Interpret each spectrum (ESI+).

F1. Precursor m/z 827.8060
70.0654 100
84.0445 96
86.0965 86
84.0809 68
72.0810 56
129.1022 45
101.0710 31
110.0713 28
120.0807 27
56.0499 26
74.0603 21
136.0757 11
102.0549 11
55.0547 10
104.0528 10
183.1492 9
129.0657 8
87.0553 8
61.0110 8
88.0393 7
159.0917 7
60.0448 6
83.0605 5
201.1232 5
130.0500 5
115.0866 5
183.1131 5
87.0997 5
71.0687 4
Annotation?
Low-mass fragments fit 159.0917 C10H11N2+, 136.0757 C8H10NO+, 129.1022 C6H13N2O+, 129.0657 C5H9N2O2+, 120.0807 C8H10N+, 110.0713 C5H8N3+, 102.0549 C4H8NO2+, 101.0710 C4H9N2O+, 88.0393 C3H6NO2+, 87.0553 C3H7N2O+, 86.0965 C5H12N+, 84.0809 C5H10N+, 84.0445 C4H6NO+, 83.0605 C4H7N2+, 74.0603 C3H8NO+, 72.0810 C4H10N+, 70.0654 C4H8N+, 60.0448 C2H6NO+, 56.0499 C3H6N+, 55.0547 C4H7+. Often a marker: 120.0807 (phenylalanine immonium), 110.0713 (histidine immonium), 86.0965 (leucine or isoleucine immonium); isomers are possible. No confident formula. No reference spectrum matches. tR 5.2 min.

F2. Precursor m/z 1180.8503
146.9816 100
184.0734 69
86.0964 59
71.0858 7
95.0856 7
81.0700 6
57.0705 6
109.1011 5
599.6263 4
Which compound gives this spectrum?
Low-mass fragments fit 95.0856 C7H11+, 86.0964 C5H12N+, 81.0700 C6H9+, 71.0858 C5H11+, 57.0705 C4H9+. No confident formula. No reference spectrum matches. tR 8.2 min.

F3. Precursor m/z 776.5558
146.9818 100
86.0965 54 C5H12N+
184.0737 41 C5H15NO4P+
595.4687 39 C32H68O7P+
57.0703 16 C4H9+
81.0700 14 C6H9+
719.4573 13
93.0698 12 C7H9+
79.0544 11 C6H7+
71.0857 10 C5H11+
67.0545 10 C5H7+
95.0853 6 C7H11+
596.4694 4
Annotation?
Best ion formula, uncertain: C45H79NO7P+. A better scan would help confirm this. (p = 0.87). tR 9.3 min.

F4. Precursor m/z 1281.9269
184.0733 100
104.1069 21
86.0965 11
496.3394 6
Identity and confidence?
Low-mass fragments fit 104.1069 C5H14NO+, 86.0965 C5H12N+. Often a marker: 104.1069 (choline); isomers are possible. No confident formula. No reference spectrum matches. tR 6.3 min.

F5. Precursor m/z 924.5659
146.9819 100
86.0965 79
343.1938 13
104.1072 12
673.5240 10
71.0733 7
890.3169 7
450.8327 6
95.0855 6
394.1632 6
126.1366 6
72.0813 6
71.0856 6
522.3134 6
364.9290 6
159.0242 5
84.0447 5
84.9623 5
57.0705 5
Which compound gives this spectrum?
Low-mass fragments fit 104.1072 C5H14NO+, 95.0855 C7H11+, 86.0965 C5H12N+, 84.0447 C4H6NO+, 72.0813 C4H10N+, 71.0856 C5H11+, 57.0705 C4H9+. Often a marker: 86.0965 (leucine or isoleucine immonium); isomers are possible. No confident formula. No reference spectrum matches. tR 6.6 min.

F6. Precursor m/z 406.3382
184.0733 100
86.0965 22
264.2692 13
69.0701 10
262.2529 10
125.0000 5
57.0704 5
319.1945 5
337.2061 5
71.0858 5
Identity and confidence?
Low-mass fragments fit 86.0965 C5H12N+, 69.0701 C5H9+, 57.0704 C4H9+. No confident formula. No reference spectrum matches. tR 7.4 min.

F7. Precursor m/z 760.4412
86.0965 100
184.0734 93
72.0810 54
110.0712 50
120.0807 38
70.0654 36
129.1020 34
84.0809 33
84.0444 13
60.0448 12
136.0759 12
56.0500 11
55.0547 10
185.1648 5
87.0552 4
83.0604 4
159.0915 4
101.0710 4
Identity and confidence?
Low-mass fragments fit 136.0759 C8H10NO+, 120.0807 C8H10N+, 110.0712 C5H8N3+, 86.0965 C5H12N+, 84.0809 C5H10N+, 84.0444 C4H6NO+, 72.0810 C4H10N+, 70.0654 C4H8N+, 60.0448 C2H6NO+, 56.0500 C3H6N+, 55.0547 C4H7+. Often a marker: 120.0807 (phenylalanine immonium), 110.0712 (histidine immonium), 84.0809 (lysine or pipecolate immonium); isomers are possible. No confident formula. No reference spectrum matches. tR 4.7 min.

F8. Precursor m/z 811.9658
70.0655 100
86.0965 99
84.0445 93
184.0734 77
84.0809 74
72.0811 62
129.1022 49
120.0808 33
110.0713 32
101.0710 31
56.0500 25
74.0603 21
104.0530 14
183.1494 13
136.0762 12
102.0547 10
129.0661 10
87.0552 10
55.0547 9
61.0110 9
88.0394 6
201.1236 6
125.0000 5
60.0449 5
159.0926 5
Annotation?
Low-mass fragments fit 136.0762 C8H10NO+, 129.1022 C6H13N2O+, 129.0661 C5H9N2O2+, 120.0808 C8H10N+, 110.0713 C5H8N3+, 102.0547 C4H8NO2+, 101.0710 C4H9N2O+, 88.0394 C3H6NO2+, 87.0552 C3H7N2O+, 86.0965 C5H12N+, 84.0809 C5H10N+, 84.0445 C4H6NO+, 74.0603 C3H8NO+, 72.0811 C4H10N+, 70.0655 C4H8N+, 56.0500 C3H6N+, 55.0547 C4H7+. Often a marker: 120.0808 (phenylalanine immonium), 110.0713 (histidine immonium), 84.0809 (lysine or pipecolate immonium); isomers are possible. No confident formula. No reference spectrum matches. tR 5.4 min.

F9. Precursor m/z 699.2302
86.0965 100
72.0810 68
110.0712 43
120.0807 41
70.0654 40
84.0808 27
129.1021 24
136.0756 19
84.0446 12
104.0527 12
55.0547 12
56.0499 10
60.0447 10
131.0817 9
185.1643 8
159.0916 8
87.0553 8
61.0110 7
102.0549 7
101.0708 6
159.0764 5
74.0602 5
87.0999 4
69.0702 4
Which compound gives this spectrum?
Low-mass fragments fit 159.0916 C10H11N2+, 159.0764 C6H11N2O3+, 136.0756 C8H10NO+, 131.0817 C5H11N2O2+, 120.0807 C8H10N+, 110.0712 C5H8N3+, 102.0549 C4H8NO2+, 101.0708 C4H9N2O+, 87.0553 C3H7N2O+, 86.0965 C5H12N+, 84.0808 C5H10N+, 84.0446 C4H6NO+, 72.0810 C4H10N+, 70.0654 C4H8N+, 60.0447 C2H6NO+, 56.0499 C3H6N+, 55.0547 C4H7+. Often a marker: 136.0756 (tyrosine immonium), 120.0807 (phenylalanine immonium), 110.0712 (histidine immonium); isomers are possible. No confident formula. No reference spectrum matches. tR 4.6 min.

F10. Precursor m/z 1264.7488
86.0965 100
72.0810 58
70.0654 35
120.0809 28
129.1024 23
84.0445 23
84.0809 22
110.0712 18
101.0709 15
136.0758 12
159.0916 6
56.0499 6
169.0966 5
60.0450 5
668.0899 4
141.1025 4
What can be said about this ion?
Low-mass fragments fit 159.0916 C10H11N2+, 136.0758 C8H10NO+, 129.1024 C6H13N2O+, 120.0809 C8H10N+, 110.0712 C5H8N3+, 101.0709 C4H9N2O+, 86.0965 C5H12N+, 84.0809 C5H10N+, 84.0445 C4H6NO+, 72.0810 C4H10N+, 70.0654 C4H8N+, 56.0499 C3H6N+. Often a marker: 120.0809 (phenylalanine immonium), 110.0712 (histidine immonium), 86.0965 (leucine or isoleucine immonium); isomers are possible. No confident formula. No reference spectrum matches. tR 5.1 min.

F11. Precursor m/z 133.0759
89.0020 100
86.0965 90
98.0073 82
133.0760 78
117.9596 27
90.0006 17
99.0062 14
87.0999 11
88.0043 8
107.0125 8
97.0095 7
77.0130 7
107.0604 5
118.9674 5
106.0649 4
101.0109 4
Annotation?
Best ion formula, uncertain: C8H9N2+. The call may need more than this one scan. Some main peaks are unassigned, so the spectrum may be mixed. tR 6.9 min.

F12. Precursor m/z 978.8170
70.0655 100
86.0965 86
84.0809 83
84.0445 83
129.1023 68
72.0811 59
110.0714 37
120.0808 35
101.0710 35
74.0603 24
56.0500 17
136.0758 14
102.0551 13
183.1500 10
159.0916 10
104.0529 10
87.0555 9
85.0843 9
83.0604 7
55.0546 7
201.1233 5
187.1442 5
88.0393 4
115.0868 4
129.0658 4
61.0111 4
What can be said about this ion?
Low-mass fragments fit 159.0916 C10H11N2+, 136.0758 C8H10NO+, 129.1023 C6H13N2O+, 120.0808 C8H10N+, 110.0714 C5H8N3+, 102.0551 C4H8NO2+, 101.0710 C4H9N2O+, 87.0555 C3H7N2O+, 86.0965 C5H12N+, 84.0809 C5H10N+, 84.0445 C4H6NO+, 83.0604 C4H7N2+, 74.0603 C3H8NO+, 72.0811 C4H10N+, 70.0655 C4H8N+, 56.0500 C3H6N+, 55.0546 C4H7+. Often a marker: 120.0808 (phenylalanine immonium), 110.0714 (histidine immonium), 86.0965 (leucine or isoleucine immonium); isomers are possible. No confident formula. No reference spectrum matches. tR 5.6 min.

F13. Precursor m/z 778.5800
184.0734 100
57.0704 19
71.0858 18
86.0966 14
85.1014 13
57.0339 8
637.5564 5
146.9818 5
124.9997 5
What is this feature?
Low-mass fragments fit 86.0966 C5H12N+, 85.1014 C6H13+, 71.0858 C5H11+, 57.0704 C4H9+, 57.0339 C3H5O+. No confident formula. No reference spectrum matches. tR 7.2 min.

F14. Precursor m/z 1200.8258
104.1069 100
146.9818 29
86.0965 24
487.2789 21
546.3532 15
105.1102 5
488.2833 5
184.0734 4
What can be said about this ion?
Low-mass fragments fit 104.1069 C5H14NO+, 86.0965 C5H12N+. Often a marker: 104.1069 (choline); isomers are possible. No confident formula. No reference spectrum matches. tR 6.9 min.

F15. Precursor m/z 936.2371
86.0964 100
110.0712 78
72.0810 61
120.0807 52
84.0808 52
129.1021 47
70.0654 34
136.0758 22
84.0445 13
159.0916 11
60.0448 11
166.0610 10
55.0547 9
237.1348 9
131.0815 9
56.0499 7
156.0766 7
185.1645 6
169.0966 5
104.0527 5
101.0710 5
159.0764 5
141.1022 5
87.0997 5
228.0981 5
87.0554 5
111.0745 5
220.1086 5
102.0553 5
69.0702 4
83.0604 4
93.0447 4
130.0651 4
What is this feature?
Low-mass fragments fit 159.0916 C10H11N2+, 159.0764 C6H11N2O3+, 156.0766 C6H10N3O2+, 141.1022 C7H13N2O+, 136.0758 C8H10NO+, 131.0815 C5H11N2O2+, 129.1021 C6H13N2O+, 120.0807 C8H10N+, 110.0712 C5H8N3+, 101.0710 C4H9N2O+, 86.0964 C5H12N+, 84.0808 C5H10N+, 84.0445 C4H6NO+, 72.0810 C4H10N+, 70.0654 C4H8N+, 60.0448 C2H6NO+, 56.0499 C3H6N+, 55.0547 C4H7+. Often a marker: 136.0758 (tyrosine immonium), 120.0807 (phenylalanine immonium), 110.0712 (histidine immonium); isomers are possible. No confident formula. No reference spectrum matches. tR 4.6 min.

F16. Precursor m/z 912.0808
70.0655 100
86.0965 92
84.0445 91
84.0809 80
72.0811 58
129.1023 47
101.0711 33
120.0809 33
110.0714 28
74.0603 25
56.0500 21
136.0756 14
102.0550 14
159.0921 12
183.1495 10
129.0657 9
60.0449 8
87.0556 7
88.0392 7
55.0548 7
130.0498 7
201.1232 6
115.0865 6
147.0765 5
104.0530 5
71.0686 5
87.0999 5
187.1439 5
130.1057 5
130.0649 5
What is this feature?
Low-mass fragments fit 159.0921 C10H11N2+, 147.0765 C5H11N2O3+, 136.0756 C8H10NO+, 130.0498 C5H8NO3+, 129.1023 C6H13N2O+, 129.0657 C5H9N2O2+, 120.0809 C8H10N+, 115.0865 C5H11N2O+, 110.0714 C5H8N3+, 102.0550 C4H8NO2+, 101.0711 C4H9N2O+, 88.0392 C3H6NO2+, 87.0556 C3H7N2O+, 86.0965 C5H12N+, 84.0809 C5H10N+, 84.0445 C4H6NO+, 74.0603 C3H8NO+, 72.0811 C4H10N+, 70.0655 C4H8N+, 60.0449 C2H6NO+, 56.0500 C3H6N+, 55.0548 C4H7+. Often a marker: 120.0809 (phenylalanine immonium), 110.0714 (histidine immonium), 86.0965 (leucine or isoleucine immonium); isomers are possible. No confident formula. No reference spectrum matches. tR 5.3 min.
